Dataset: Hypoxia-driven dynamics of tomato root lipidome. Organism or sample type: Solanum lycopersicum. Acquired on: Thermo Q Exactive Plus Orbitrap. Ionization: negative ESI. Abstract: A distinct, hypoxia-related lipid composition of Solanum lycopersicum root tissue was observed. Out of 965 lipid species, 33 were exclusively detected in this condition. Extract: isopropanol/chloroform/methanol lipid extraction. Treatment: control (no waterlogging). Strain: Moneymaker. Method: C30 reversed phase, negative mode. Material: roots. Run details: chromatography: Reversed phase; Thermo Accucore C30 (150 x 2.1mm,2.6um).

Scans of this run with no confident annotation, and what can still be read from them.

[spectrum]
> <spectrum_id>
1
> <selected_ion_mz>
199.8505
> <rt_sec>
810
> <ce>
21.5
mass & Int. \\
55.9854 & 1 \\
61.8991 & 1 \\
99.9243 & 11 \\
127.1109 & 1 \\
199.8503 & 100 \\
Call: Likely inorganic or metal-containing ion.

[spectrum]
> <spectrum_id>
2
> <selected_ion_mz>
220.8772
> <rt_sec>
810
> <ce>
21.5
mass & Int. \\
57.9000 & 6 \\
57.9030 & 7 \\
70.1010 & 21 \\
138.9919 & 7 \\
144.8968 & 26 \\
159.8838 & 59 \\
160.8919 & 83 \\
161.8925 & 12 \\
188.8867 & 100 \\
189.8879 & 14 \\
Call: Likely inorganic or metal-containing ion.

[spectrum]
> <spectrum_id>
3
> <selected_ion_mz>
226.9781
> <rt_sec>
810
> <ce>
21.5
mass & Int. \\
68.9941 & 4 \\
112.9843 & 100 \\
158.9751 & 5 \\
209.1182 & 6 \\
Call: Likely inorganic or metal-containing ion. This scan alone may not settle the call.

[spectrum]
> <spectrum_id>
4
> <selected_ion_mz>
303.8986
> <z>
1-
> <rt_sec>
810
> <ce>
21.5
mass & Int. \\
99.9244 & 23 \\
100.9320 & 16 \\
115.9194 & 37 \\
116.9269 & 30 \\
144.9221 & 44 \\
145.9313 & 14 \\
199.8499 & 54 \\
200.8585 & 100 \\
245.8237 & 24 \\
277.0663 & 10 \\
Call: Likely inorganic or metal-containing ion.

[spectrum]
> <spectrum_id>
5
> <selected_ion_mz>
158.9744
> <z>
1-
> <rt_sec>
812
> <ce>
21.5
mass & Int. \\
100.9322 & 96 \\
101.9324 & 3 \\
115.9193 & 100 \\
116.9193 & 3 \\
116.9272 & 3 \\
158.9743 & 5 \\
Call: Likely inorganic or metal-containing ion.

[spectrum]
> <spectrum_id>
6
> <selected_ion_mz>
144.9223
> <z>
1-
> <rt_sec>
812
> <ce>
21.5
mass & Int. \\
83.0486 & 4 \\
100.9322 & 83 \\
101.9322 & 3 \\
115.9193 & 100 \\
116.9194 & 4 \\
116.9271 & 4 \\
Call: Likely inorganic or metal-containing ion.

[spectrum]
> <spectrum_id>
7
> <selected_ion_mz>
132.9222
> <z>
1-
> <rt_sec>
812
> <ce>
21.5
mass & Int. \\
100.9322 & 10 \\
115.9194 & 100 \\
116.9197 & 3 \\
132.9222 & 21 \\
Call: Likely inorganic or metal-containing ion. This scan alone may not settle the call.

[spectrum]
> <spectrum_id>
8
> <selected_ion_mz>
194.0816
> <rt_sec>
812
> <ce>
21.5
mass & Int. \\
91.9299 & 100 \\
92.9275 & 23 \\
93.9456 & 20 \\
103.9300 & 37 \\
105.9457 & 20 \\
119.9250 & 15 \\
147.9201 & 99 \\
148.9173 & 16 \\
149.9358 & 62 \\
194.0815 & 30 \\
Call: Likely inorganic or metal-containing ion. The spectrum may be mixed.

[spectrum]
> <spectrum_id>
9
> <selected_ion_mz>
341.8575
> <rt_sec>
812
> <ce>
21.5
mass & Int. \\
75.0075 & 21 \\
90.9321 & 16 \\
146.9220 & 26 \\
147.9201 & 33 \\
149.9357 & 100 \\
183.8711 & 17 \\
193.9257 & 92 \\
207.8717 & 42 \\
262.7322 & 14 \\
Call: Likely inorganic or metal-containing ion.

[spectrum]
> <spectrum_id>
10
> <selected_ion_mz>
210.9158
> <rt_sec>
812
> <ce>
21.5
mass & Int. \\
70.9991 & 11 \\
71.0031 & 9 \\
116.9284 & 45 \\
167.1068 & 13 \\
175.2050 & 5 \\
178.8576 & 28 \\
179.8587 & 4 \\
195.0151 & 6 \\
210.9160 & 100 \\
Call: Likely inorganic or metal-containing ion.

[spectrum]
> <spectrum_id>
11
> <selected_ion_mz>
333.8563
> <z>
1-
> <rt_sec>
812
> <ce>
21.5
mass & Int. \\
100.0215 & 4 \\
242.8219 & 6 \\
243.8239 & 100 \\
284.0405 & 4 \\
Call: Likely inorganic or metal-containing ion.

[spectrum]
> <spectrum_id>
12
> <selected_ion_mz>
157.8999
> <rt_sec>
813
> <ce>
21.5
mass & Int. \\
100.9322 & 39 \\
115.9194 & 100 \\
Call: Likely inorganic or metal-containing ion.

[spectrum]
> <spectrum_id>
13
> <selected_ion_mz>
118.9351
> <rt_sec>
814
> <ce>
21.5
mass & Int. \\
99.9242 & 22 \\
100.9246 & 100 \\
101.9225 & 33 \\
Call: Likely inorganic or metal-containing ion. This scan alone may not settle the call. The spectrum may be mixed.

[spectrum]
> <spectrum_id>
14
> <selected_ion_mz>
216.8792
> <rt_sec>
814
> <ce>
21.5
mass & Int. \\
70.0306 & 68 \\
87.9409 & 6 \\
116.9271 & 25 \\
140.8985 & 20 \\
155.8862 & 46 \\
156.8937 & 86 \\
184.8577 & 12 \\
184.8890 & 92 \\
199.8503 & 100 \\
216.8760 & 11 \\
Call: Likely inorganic or metal-containing ion. The spectrum may be mixed.

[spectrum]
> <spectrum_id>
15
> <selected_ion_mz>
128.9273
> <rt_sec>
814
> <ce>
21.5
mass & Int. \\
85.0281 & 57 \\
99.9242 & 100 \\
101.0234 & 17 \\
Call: Likely inorganic or metal-containing ion. This scan alone may not settle the call. The spectrum may be mixed.
